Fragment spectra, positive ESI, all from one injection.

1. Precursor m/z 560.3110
	55.0553	0.68
	70.0648	0.44 [C4H8N+]
	71.0499	0.30 [C4H7O+]
	71.0722	0.78
	86.9208	0.13
	87.9770	0.33
	88.0215	0.26
	94.0653	0.16 [C6H8N+]
	97.1006	0.41 [C7H13+]
	104.1069	1.00 [C5H14NO+]
	104.1278	0.05
	107.0486	0.46 [C7H7O+]
	142.9373	0.16
	149.1317	0.45 [C11H17+]
	188.0835	0.30
	265.9838	0.26
	332.1565	0.30
Interpretation: Likely the lipid LPC 18:1 (C26H52NO7P, [M+K]+). This scan alone may not settle the call. Retention 576 s.

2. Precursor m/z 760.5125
	55.0546	0.32 [C4H7+]
	57.0705	1.00 [C4H9+]
	58.0730	0.08
	67.0542	0.33 [C5H7+]
	69.0698	0.48 [C5H9+]
	71.0857	0.32 [C5H11+]
	72.0887	0.06
	79.0532	0.07
	81.0698	0.51 [C6H9+]
	83.0855	0.42 [C6H11+]
	85.1014	0.32 [C6H13+]
	86.0964	0.07 [C5H12N+]
	88.0391	0.12 [C3H6NO2+]
	89.0583	0.08
	91.0542	0.09 [C7H7+]
	93.0703	0.09 [C7H9+]
	95.0862	0.23 [C7H11+]
	96.0871	0.05
	97.0639	0.08 [C6H9O+]
	97.1004	0.13 [C7H13+]
	98.9840	0.06 [H4O4P+]
	107.0866	0.11 [C8H11+]
	109.1039	0.06
	110.1039	0.12
	111.0785	0.06
	121.1005	0.15 [C9H13+]
	123.1157	0.08
	133.1003	0.06 [C10H13+]
	150.0899	0.04
	153.1258	0.04
	173.0231	0.04
	280.2648	0.08
	306.2784	0.11 [C20H36NO+]
	313.2736	0.07 [C19H37O3+]
	326.2669	0.04
	350.1718	0.05
Interpretation: Likely the lipid PS 34:2 (C40H74NO10P, [M+H]+). Retention 577 s.

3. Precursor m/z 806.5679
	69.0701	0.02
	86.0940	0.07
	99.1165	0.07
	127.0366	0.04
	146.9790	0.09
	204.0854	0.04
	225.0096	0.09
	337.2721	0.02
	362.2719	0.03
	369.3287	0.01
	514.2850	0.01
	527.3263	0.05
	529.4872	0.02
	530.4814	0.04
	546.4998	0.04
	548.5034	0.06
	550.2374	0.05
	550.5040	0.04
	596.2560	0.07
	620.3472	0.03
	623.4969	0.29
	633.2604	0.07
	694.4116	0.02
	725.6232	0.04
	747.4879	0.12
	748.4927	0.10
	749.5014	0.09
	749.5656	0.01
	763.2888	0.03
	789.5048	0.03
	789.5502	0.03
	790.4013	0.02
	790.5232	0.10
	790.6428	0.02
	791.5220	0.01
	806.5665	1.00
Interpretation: Likely the lipid PC O-36:4;O (C44H82NO8P, [M+Na]+). Retention 577 s.

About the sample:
Organism or sample type: Tolypocladium inflatum
Mass spectrometer: 6545 Q-TOF LC/MS
Preparation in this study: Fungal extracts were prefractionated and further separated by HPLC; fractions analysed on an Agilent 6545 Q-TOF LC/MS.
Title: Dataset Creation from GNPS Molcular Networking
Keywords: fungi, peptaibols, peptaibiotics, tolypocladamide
